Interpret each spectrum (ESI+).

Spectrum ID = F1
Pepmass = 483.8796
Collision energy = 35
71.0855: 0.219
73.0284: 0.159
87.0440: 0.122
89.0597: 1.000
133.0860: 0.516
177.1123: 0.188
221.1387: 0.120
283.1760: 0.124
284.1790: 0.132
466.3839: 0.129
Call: Low-mass fragments fit 89.0597 C4H9O2+, 87.0440 C4H7O2+, 73.0284 C3H5O2+, 71.0855 C5H11+. Commonly read as 89.0597 (polyethylene glycol unit), though other structures fit. The spectrum may be mixed. RT = 0.8 min

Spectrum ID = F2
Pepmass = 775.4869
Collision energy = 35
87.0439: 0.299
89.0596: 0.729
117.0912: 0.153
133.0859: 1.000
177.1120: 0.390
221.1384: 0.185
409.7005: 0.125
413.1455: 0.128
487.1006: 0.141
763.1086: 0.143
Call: Low-mass fragments fit 117.0912 C6H13O2+, 89.0596 C4H9O2+, 87.0439 C4H7O2+. Commonly read as 89.0596 (polyethylene glycol unit), though other structures fit. RT = 0.8 min

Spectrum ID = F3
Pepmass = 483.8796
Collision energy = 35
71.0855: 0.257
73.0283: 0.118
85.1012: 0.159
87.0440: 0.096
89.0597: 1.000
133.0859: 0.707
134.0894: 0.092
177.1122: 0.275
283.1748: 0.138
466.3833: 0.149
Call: Low-mass fragments fit 89.0597 C4H9O2+, 87.0440 C4H7O2+, 85.1012 C6H13+, 73.0283 C3H5O2+, 71.0855 C5H11+. Commonly read as 89.0597 (polyethylene glycol unit), though other structures fit. The spectrum may be mixed. RT = 0.7 min

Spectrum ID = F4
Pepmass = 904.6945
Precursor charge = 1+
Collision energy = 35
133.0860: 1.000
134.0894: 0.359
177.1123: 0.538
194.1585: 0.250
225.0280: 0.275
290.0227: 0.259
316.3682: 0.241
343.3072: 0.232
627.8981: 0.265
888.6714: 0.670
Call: No confident match or formula. RT = 0.8 min

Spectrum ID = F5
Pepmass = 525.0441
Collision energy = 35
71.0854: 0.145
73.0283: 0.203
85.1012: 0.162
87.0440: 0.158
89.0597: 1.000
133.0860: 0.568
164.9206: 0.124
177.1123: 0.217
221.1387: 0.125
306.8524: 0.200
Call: Low-mass fragments fit 89.0597 C4H9O2+, 87.0440 C4H7O2+, 85.1012 C6H13+, 73.0283 C3H5O2+, 71.0854 C5H11+. Commonly read as 89.0597 (polyethylene glycol unit), though other structures fit. The spectrum may be mixed. RT = 0.9 min

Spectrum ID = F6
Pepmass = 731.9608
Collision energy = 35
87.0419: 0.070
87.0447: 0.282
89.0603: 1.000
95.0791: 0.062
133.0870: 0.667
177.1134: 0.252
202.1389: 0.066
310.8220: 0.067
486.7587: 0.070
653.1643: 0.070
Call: Low-mass fragments fit 89.0603 C4H9O2+, 87.0447 C4H7O2+. Commonly read as 89.0603 (polyethylene glycol unit), though other structures fit. The spectrum may be mixed. RT = 0.6 min

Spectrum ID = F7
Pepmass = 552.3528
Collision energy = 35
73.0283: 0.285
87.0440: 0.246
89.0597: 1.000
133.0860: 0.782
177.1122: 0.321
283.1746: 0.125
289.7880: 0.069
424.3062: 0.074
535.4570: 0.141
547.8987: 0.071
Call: Tentative composition C30H50NO8+. A better scan would help confirm this. Confidence 0.70. RT = 0.9 min.
Annotated peaks: 424.3062 C24H42NO5+; 283.1746 C12H27O7+; 87.0440 C4H7O2+; 73.0283 C3H5O2+

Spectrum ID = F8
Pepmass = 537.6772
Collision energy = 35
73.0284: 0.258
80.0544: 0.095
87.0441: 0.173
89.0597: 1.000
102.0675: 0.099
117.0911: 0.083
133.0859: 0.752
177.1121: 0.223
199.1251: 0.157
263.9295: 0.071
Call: Low-mass fragments fit 117.0911 C6H13O2+, 89.0597 C4H9O2+, 87.0441 C4H7O2+, 73.0284 C3H5O2+. Commonly read as 89.0597 (polyethylene glycol unit), though other structures fit. RT = 0.9 min

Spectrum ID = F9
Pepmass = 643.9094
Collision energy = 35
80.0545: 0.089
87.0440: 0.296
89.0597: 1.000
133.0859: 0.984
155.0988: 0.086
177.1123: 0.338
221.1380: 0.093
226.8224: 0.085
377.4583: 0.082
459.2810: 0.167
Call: Low-mass fragments fit 89.0597 C4H9O2+, 87.0440 C4H7O2+. Commonly read as 89.0597 (polyethylene glycol unit), though other structures fit. The spectrum may be mixed. RT = 0.8 min

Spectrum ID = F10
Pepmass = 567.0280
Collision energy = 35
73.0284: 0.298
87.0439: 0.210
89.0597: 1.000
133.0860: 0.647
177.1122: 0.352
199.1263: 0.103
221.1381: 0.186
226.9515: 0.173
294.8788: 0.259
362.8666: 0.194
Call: Likely inorganic or metal-containing ion. A better scan would help confirm this. Confidence 0.78. RT = 0.8 min

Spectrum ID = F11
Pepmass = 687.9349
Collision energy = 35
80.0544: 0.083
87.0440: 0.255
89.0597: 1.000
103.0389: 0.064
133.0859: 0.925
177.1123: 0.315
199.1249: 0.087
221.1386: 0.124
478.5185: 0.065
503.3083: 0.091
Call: Low-mass fragments fit 103.0389 C4H7O3+, 89.0597 C4H9O2+, 87.0440 C4H7O2+. Commonly read as 89.0597 (polyethylene glycol unit), though other structures fit. The spectrum may be mixed. RT = 0.8 min

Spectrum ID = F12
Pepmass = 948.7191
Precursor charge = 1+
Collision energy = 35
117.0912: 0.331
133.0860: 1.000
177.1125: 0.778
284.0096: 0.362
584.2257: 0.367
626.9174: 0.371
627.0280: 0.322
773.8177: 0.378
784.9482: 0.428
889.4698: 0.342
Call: Low-mass fragments fit 117.0912 C6H13O2+. RT = 0.8 min

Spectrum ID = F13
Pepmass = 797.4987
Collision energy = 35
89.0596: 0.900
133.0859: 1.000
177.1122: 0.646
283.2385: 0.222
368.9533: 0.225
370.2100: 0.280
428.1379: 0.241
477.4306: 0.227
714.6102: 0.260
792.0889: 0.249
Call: Low-mass fragments fit 89.0596 C4H9O2+. Commonly read as 89.0596 (polyethylene glycol unit), though other structures fit. RT = 0.9 min

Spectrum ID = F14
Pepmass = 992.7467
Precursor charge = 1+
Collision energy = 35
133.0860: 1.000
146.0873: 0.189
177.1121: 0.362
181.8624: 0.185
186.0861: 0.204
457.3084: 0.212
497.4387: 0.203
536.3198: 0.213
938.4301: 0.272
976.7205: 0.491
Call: Unknown. RT = 0.9 min

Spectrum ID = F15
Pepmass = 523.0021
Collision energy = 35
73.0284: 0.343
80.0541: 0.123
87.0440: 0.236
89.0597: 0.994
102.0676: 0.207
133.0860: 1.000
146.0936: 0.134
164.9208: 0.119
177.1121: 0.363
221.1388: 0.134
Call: Low-mass fragments fit 89.0597 C4H9O2+, 87.0440 C4H7O2+, 73.0284 C3H5O2+. Commonly read as 89.0597 (polyethylene glycol unit), though other structures fit. The spectrum may be mixed. RT = 0.9 min

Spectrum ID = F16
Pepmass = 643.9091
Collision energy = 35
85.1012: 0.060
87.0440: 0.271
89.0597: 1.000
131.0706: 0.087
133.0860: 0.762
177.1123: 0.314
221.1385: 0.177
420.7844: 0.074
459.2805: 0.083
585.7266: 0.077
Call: Low-mass fragments fit 131.0706 C6H11O3+, 89.0597 C4H9O2+, 87.0440 C4H7O2+, 85.1012 C6H13+. Commonly read as 89.0597 (polyethylene glycol unit), though other structures fit. The spectrum may be mixed. RT = 1.0 min

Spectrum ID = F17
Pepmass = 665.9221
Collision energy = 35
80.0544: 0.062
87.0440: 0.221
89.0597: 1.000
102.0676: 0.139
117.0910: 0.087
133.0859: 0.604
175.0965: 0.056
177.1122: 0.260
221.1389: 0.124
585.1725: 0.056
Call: Low-mass fragments fit 117.0910 C6H13O2+, 89.0597 C4H9O2+, 87.0440 C4H7O2+. Commonly read as 89.0597 (polyethylene glycol unit), though other structures fit. The spectrum may be mixed. RT = 0.7 min

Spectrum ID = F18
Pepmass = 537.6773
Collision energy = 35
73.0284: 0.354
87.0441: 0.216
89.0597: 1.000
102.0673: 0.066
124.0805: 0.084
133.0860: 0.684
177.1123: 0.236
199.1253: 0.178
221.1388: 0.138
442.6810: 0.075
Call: Low-mass fragments fit 89.0597 C4H9O2+, 87.0441 C4H7O2+, 73.0284 C3H5O2+. Commonly read as 89.0597 (polyethylene glycol unit), though other structures fit. The spectrum may be mixed. RT = 1.0 min

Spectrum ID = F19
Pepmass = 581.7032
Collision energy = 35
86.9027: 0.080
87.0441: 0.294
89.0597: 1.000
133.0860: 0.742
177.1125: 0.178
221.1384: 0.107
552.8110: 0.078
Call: Low-mass fragments fit 89.0597 C4H9O2+, 87.0441 C4H7O2+. Commonly read as 89.0597 (polyethylene glycol unit), though other structures fit. RT = 0.7 min

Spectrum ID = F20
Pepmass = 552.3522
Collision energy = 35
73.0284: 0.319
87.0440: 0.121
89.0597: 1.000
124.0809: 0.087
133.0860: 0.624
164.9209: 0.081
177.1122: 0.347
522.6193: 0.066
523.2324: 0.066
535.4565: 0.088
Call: Tentative composition C30H50NO8+. A better scan would help confirm this. Confidence 0.69. The spectrum may be mixed. RT = 0.6 min.
Annotated peaks: 87.0440 C4H7O2+; 73.0284 C3H5O2+

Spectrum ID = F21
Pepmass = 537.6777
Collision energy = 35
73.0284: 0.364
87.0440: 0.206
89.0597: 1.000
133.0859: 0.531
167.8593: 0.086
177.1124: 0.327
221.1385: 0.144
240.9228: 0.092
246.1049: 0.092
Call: Low-mass fragments fit 89.0597 C4H9O2+, 87.0440 C4H7O2+, 73.0284 C3H5O2+. Commonly read as 89.0597 (polyethylene glycol unit), though other structures fit. RT = 0.8 min

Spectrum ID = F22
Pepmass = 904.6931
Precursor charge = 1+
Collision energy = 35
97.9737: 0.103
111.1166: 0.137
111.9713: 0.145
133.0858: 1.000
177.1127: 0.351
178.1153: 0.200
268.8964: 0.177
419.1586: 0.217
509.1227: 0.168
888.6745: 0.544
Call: Low-mass fragments fit 111.1166 C8H15+. RT = 0.9 min

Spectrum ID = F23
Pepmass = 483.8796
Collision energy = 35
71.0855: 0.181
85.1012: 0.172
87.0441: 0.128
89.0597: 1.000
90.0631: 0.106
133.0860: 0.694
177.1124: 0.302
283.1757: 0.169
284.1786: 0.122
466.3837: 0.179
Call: Low-mass fragments fit 89.0597 C4H9O2+, 87.0441 C4H7O2+, 85.1012 C6H13+, 71.0855 C5H11+. Commonly read as 89.0597 (polyethylene glycol unit), though other structures fit. The spectrum may be mixed. RT = 1.0 min

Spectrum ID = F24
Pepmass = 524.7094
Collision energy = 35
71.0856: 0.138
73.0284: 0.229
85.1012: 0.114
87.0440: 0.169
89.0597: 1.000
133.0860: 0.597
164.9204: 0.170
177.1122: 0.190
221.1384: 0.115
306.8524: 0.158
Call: Low-mass fragments fit 89.0597 C4H9O2+, 87.0440 C4H7O2+, 85.1012 C6H13+, 73.0284 C3H5O2+, 71.0856 C5H11+. Commonly read as 89.0597 (polyethylene glycol unit), though other structures fit. The spectrum may be mixed. RT = 0.9 min

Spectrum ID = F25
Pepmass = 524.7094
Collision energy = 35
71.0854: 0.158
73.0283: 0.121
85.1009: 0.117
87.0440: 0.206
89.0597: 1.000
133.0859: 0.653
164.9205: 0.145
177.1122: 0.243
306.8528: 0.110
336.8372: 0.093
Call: Low-mass fragments fit 89.0597 C4H9O2+, 87.0440 C4H7O2+, 85.1009 C6H13+, 73.0283 C3H5O2+, 71.0854 C5H11+. Commonly read as 89.0597 (polyethylene glycol unit), though other structures fit. The spectrum may be mixed. RT = 0.8 min

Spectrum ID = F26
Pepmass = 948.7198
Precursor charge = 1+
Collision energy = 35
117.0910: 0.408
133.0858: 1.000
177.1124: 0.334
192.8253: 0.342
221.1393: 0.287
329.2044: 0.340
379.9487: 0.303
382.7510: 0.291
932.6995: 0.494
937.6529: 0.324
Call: Low-mass fragments fit 117.0910 C6H13O2+. RT = 0.7 min

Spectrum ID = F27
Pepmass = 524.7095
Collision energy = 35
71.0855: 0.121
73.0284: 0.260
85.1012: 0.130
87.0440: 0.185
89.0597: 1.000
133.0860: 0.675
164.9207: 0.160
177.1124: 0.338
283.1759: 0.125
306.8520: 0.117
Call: Low-mass fragments fit 89.0597 C4H9O2+, 87.0440 C4H7O2+, 85.1012 C6H13+, 73.0284 C3H5O2+, 71.0855 C5H11+. Commonly read as 89.0597 (polyethylene glycol unit), though other structures fit. The spectrum may be mixed. RT = 0.9 min

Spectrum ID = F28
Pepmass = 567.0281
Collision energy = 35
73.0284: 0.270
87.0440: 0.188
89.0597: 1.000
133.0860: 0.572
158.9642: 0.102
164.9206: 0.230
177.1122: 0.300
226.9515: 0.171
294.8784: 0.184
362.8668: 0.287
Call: Likely inorganic or metal-containing ion. A better scan would help confirm this. Confidence 0.78. The spectrum may be mixed. RT = 0.7 min

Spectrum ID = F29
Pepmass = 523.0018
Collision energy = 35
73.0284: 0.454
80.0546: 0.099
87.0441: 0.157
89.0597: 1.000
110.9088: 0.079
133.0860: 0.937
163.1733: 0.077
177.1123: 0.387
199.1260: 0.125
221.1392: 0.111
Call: Low-mass fragments fit 89.0597 C4H9O2+, 87.0441 C4H7O2+, 73.0284 C3H5O2+. Commonly read as 89.0597 (polyethylene glycol unit), though other structures fit. RT = 0.6 min

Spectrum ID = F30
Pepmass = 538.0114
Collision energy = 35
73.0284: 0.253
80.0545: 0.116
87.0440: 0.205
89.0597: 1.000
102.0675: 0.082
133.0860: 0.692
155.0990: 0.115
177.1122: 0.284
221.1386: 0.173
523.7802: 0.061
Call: Ranked ion formulas (unconfirmed): C12H18N3O17P2+ (score 0.15, explains 79%). Low-mass fragments fit 89.0597 C4H9O2+, 87.0440 C4H7O2+, 73.0284 C3H5O2+. Commonly read as 89.0597 (polyethylene glycol unit), though other structures fit. The spectrum may be mixed. RT = 0.9 min

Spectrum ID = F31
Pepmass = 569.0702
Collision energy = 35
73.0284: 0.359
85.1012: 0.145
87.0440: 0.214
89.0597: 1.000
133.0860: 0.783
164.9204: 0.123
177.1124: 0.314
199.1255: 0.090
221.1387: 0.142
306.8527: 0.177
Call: Low-mass fragments fit 89.0597 C4H9O2+, 87.0440 C4H7O2+, 85.1012 C6H13+, 73.0284 C3H5O2+. Commonly read as 89.0597 (polyethylene glycol unit), though other structures fit. The spectrum may be mixed. RT = 0.6 min

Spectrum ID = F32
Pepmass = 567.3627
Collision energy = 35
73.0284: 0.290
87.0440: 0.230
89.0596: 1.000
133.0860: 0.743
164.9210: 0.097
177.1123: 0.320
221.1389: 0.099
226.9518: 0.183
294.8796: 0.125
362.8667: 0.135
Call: Ranked ion formulas (unconfirmed): C28H52N2NaO8+ (score 0.44, explains 56%). Low-mass fragments fit 89.0596 C4H9O2+, 87.0440 C4H7O2+, 73.0284 C3H5O2+. Commonly read as 89.0596 (polyethylene glycol unit), though other structures fit. The spectrum may be mixed. RT = 0.7 min

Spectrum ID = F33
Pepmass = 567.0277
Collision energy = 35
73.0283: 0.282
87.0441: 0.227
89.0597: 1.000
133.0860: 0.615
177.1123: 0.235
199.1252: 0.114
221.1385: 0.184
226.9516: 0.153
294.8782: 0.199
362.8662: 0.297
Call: Likely inorganic or metal-containing ion. A better scan would help confirm this. Confidence 0.78. The spectrum may be mixed. RT = 1.0 min

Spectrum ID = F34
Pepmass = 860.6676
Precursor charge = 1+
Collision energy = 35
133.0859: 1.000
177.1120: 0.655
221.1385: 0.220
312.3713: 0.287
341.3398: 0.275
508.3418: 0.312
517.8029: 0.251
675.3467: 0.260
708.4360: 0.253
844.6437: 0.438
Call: Tentative composition C44H94NO14+. Confidence 0.56. RT = 0.9 min.
Chance of each structure for C44H90O14 [M+NH4]+: CCCCCCCCCCCCCCCCCCOCCOCCOCCOCCOCCOCCOCCOCCOCCOCCOCCOCCOCCO 0.22; other 0.78
Annotated peaks: 341.3398 C22H45O2+; 221.1385 C10H21O5+; 177.1120 C8H17O4+

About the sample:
Organism or sample type: Homo sapiens
Mass spectrometer: Obitrap ID-X Tribrid
Decomposition stage: Fresh
Material: tibial bone
Time: 2-10 days (fresh, pre-placement)
Method: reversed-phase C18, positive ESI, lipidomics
Clinical group: deceased body donor
Dataset: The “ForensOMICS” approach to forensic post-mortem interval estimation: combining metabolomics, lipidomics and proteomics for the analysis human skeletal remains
